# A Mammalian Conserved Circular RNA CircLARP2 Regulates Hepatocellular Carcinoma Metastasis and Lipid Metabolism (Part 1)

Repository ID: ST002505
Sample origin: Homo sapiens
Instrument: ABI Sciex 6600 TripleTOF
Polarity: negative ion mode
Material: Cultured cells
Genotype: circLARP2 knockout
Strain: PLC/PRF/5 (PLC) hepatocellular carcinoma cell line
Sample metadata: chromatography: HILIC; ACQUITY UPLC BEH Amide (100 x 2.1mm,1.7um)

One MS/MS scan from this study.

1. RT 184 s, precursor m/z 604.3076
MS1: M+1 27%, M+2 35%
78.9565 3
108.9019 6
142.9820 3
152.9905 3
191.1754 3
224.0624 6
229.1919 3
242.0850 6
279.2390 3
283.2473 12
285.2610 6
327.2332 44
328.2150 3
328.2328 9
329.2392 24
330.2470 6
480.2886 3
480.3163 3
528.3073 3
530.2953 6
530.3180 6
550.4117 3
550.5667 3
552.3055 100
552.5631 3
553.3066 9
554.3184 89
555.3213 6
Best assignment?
Tentatively the lipid LPC 22:6 (C30H50NO7P, [M+Cl]-). The selected precursor is its M+2 isotope peak.
